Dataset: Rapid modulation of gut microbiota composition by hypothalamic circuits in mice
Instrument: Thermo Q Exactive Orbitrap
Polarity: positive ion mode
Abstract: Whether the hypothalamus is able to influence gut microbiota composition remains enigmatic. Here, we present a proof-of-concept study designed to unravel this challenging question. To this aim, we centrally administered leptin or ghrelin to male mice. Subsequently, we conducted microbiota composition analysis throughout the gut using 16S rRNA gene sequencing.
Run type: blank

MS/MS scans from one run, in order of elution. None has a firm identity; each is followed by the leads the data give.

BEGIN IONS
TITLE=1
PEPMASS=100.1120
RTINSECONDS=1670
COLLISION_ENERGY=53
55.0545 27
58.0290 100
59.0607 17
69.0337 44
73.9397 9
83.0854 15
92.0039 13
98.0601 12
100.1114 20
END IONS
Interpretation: The ion is C6H14N+. The spectrum may be mixed.

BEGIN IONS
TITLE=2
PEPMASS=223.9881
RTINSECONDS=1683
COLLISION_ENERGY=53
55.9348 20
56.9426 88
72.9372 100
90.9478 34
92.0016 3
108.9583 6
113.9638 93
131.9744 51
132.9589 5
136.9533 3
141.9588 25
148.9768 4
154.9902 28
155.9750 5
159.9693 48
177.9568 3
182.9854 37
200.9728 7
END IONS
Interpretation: Reads as inorganic or metal-containing ion. Estimated probability 0.80. The spectrum may be mixed.

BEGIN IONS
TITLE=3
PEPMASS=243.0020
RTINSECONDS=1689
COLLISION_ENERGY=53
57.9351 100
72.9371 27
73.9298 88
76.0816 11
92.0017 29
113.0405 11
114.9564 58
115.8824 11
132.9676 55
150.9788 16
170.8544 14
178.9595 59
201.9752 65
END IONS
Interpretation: Reads as inorganic or metal-containing ion. Estimated probability 0.80.

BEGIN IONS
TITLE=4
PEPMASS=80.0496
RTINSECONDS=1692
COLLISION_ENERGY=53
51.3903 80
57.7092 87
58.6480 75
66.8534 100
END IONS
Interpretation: Best ion formula, uncertain: C5H6N+. Possibly formed in the source. Some main peaks are unassigned, so the spectrum may be mixed. The spectrum may be mixed.

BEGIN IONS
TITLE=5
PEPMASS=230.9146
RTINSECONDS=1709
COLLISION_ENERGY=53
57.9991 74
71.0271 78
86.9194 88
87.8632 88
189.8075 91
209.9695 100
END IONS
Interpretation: Reads as inorganic or metal-containing ion. Estimated probability 0.65.

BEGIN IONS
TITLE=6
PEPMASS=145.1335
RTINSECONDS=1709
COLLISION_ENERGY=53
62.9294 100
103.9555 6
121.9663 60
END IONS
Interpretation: Best ion formula, uncertain: C7H17N2O+. Another ion of the same compound would help confirm this. Some main peaks are unassigned, so the spectrum may be mixed. The spectrum may be mixed.

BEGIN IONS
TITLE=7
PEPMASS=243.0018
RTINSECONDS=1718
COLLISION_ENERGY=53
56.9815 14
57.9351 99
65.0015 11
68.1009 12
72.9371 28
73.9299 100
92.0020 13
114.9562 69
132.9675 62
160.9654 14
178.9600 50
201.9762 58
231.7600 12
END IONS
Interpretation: Reads as inorganic or metal-containing ion. Estimated probability 0.80.

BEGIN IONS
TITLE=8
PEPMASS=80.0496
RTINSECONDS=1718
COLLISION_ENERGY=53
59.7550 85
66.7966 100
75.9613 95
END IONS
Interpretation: The ion is C5H6N+. Possibly formed in the source. Some main peaks are unassigned, so the spectrum may be mixed. The spectrum may be mixed.

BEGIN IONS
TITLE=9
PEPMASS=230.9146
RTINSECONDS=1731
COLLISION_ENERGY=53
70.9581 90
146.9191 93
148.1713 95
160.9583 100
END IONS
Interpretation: Reads as inorganic or metal-containing ion. Estimated probability 0.65.

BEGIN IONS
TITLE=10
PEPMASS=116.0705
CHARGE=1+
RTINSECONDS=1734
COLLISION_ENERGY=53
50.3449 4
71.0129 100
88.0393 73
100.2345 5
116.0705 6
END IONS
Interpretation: Losses from the precursor: C2H4 to 88.0393, C2H7N to 71.0129. Ion C5H10NO2+, likely [M+H]+ of C5H9NO2; structure open. Estimated probability 0.96.

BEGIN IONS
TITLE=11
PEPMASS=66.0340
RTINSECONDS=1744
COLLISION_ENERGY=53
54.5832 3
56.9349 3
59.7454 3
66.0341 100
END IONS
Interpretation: Best ion formula, uncertain: C4H4N+. Another ion of the same compound would help confirm this.

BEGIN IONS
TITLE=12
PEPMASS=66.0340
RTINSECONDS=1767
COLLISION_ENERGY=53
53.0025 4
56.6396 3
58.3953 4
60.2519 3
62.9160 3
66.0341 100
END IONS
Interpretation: Best ion formula, uncertain: C4H4N+. Another ion of the same compound would help confirm this.

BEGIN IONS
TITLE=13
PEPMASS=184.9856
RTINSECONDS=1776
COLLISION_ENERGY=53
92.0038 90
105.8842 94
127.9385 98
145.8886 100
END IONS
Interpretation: Reads as inorganic or metal-containing ion. Estimated probability 0.65. The spectrum may be mixed.

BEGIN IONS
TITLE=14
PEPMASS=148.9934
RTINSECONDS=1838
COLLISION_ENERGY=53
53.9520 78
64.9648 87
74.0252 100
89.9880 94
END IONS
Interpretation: Reads as inorganic or metal-containing ion. Estimated probability 0.65.

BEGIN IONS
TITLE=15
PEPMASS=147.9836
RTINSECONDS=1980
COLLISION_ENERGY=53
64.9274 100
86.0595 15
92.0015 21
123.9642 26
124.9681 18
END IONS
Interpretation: Reads as inorganic or metal-containing ion. Estimated probability 0.80.
